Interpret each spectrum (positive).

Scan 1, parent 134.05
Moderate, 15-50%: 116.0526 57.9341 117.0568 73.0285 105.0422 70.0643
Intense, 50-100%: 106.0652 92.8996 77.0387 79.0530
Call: Reads as inorganic or metal-containing ion. This scan alone may not settle the call. RT 5.1 min.

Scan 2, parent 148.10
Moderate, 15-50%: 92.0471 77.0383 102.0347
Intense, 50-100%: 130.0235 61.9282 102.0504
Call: Reads as inorganic or metal-containing ion. This scan alone may not settle the call. RT 5.1 min.

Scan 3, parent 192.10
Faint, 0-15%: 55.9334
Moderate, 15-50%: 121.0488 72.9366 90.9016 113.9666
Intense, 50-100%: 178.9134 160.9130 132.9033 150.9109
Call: Reads as inorganic or metal-containing ion. The spectrum may be mixed. RT 5.1 min.

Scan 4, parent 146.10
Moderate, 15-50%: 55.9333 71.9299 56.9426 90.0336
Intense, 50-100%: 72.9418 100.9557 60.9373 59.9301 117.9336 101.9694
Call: Reads as inorganic or metal-containing ion. RT 5.1 min.

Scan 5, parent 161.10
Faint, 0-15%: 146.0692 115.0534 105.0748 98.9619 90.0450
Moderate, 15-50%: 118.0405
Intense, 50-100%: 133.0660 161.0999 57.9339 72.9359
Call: Reads as inorganic or metal-containing ion. This scan alone may not settle the call. RT 5.1 min.

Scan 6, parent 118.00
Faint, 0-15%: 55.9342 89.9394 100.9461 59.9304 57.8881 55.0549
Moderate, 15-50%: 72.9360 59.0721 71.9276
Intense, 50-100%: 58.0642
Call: Reads as inorganic or metal-containing ion. RT 5.1 min.

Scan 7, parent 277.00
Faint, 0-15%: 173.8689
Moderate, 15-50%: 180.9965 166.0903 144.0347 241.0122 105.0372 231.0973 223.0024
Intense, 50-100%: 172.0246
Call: Reads as inorganic or metal-containing ion. This scan alone may not settle the call. RT 5.1 min.

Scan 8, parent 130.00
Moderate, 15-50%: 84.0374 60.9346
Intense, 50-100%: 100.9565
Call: Reads as inorganic or metal-containing ion. This scan alone may not settle the call. RT 5.1 min.

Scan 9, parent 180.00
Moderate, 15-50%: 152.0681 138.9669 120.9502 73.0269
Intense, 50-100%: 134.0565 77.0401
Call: Reads as inorganic or metal-containing ion. This scan alone may not settle the call. RT 5.1 min.

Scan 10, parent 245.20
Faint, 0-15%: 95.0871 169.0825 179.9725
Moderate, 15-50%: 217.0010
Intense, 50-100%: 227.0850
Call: Reads as inorganic or metal-containing ion. This scan alone may not settle the call. RT 5.1 min.

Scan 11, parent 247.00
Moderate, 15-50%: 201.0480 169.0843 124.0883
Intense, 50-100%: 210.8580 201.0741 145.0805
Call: Reads as inorganic or metal-containing ion. This scan alone may not settle the call. RT 5.1 min.

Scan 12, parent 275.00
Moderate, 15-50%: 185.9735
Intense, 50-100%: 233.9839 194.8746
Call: Reads as inorganic or metal-containing ion. This scan alone may not settle the call. RT 5.1 min.

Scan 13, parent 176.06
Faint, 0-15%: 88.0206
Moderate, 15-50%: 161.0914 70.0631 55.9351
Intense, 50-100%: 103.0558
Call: Reads as inorganic or metal-containing ion. This scan alone may not settle the call. RT 5.1 min.

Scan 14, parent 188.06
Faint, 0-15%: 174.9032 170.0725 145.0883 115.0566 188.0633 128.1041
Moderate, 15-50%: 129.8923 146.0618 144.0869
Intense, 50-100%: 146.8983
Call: Reads as inorganic or metal-containing ion. RT 5.1 min.

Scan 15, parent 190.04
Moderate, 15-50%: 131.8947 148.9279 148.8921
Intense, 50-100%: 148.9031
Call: Reads as inorganic or metal-containing ion. This scan alone may not settle the call. RT 5.1 min.

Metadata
Sample origin: Mus musculus
MS platform: ABI Sciex 5600 TripleTOF
Preparation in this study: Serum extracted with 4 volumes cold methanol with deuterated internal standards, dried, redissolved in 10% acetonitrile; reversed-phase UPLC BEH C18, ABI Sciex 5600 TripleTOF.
Genotype: Ahr knockout (Ahr-/-)
Material: serum
Treatment: none (chow diet)
Run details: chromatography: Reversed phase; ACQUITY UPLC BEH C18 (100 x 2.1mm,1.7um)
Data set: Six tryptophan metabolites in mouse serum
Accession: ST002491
